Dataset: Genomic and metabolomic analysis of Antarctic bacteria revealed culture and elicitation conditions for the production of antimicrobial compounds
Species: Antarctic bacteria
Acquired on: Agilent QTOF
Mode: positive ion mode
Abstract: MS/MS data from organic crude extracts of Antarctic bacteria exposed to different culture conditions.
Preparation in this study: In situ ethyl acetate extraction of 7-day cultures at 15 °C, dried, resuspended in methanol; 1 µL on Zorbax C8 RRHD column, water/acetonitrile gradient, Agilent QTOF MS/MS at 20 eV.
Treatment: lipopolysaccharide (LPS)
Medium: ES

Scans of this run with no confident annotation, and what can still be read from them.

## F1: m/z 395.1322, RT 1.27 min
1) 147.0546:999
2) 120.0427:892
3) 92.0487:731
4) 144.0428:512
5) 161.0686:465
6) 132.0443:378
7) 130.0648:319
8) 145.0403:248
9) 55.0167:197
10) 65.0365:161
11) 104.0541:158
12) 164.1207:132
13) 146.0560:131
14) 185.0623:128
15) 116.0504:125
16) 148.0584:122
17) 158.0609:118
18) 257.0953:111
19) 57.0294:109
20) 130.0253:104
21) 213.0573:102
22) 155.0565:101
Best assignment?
Small ions: 130.0648 C9H8N+, 55.0167 C3H3O+.

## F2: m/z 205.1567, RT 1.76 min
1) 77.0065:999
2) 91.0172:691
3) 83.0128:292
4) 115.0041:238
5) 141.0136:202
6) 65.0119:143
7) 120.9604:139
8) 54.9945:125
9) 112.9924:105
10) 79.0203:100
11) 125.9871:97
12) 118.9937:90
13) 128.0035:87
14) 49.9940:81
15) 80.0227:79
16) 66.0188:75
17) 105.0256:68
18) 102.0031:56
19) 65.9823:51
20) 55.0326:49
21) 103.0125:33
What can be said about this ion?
Not annotated.

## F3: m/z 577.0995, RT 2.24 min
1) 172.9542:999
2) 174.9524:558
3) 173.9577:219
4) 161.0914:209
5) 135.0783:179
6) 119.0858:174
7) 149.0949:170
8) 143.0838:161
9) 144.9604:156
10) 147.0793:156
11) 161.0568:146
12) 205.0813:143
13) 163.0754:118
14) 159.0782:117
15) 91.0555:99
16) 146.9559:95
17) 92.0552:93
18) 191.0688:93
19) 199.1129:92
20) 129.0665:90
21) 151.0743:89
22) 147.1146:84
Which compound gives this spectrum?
Tentative composition C27H24Cl2N4NaO5+.
Assigned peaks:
  199.1129: C14H15O+
  161.0914: C6H13N2O3+
  159.0782: C9H12NaO+
  149.0949: C10H13O+
  147.0793: C10H11O+
  144.9604: C6H3Cl2+
  135.0783: C7H12NaO+
  119.0858: C9H11+
  91.0555: C7H7+
Candidates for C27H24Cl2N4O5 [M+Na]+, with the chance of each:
  0.45 CN(C)c1ccc2c(c1)c(=O)n(-c1ccc(CC(NC(=O)c3c(Cl)cccc3Cl)C(=O)O)cc1)c(=O)n2C
  0.55 something else

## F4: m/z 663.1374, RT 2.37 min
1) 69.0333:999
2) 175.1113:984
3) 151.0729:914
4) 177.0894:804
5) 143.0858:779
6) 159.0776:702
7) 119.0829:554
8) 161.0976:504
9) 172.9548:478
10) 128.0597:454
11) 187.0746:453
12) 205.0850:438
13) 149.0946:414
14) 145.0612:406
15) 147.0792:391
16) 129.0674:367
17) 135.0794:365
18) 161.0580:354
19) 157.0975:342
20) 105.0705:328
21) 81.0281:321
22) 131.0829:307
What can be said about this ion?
Small ions: 143.0858 C11H11+.
